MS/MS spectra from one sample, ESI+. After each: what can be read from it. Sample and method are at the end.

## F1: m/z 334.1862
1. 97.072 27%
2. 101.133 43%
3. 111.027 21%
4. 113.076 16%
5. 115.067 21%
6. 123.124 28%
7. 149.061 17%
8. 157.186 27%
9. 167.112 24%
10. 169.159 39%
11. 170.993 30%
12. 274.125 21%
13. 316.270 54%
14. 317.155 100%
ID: The ion is C15H28NO7+. This scan alone may not settle the call. Retention time: 724 s.

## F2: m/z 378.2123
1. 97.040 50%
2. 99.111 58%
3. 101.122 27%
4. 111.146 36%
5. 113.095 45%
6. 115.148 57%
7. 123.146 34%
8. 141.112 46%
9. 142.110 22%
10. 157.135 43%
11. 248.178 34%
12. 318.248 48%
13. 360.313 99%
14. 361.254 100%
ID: By mass alone: 115.148 C8H19+, 97.040 C4H5N2O+. Retention time: 721 s.

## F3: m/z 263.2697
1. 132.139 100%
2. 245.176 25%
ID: Ion formula probably C14H35N2O2+. This scan alone may not settle the call. Retention time: 718 s.
Peaks:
132.139 C7H18NO+ loss of C7H17NO

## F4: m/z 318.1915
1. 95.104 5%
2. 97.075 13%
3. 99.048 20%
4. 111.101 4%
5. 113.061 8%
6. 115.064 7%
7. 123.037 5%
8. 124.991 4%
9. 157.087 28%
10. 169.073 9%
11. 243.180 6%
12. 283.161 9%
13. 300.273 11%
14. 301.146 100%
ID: The ion is C15H28NO6+. This scan alone may not settle the call. Some main peaks are unassigned, so the spectrum may be mixed. Retention time: 717 s.

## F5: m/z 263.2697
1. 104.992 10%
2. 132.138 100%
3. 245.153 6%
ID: Ion formula probably C14H35N2O2+. Retention time: 717 s.
Peaks:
132.138 C7H18NO+ loss of C7H17NO

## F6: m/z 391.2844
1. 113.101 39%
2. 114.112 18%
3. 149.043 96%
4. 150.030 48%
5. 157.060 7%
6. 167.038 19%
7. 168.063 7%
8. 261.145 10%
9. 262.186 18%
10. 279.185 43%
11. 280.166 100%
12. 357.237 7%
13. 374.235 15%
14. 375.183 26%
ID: Ion formula probably C24H39O4+. Some main peaks are unassigned, so the spectrum may be mixed. Retention time: 721 s.

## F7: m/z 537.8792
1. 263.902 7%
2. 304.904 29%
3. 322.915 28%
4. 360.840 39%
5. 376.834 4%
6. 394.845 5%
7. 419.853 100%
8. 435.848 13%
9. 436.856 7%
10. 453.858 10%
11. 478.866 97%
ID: Likely inorganic or metal-containing ion. Retention time: 719 s.

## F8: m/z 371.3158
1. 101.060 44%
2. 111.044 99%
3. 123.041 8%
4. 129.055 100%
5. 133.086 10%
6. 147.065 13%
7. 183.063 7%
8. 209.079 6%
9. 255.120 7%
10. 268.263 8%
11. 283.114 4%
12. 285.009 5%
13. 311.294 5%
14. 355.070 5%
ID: [M+H]+ of C22H42O4; best candidate, uncertain: Di(2-ethylhexyl) adipate, CCCCC(CC)COC(=O)CCCCC(=O)OCC(CC)CCCC. Retention time: 721 s.
Peaks:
311.294 C20H39O2+ loss of C2H4O2
147.065 C6H11O4+
129.055 C6H9O3+
111.044 C6H7O2+
101.060 C5H9O2+
Possible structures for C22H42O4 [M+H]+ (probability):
Di(2-ethylhexyl) adipate, CCCCC(CC)COC(=O)CCCCC(=O)OCC(CC)CCCC (0.67)
Dioctyl adipate, CCCCCCCCOC(=O)CCCCC(=O)OCCCCCCCC (0.11)
none of these (0.22)

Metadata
Source: Homo sapiens
Mass spectrometer: LTQ Velos ETD
Sample: clinical group: undiagnosed disease network participant (proband or relative); material: blood plasma; method: LC-MS/MS lipidomics positive mode
Dataset: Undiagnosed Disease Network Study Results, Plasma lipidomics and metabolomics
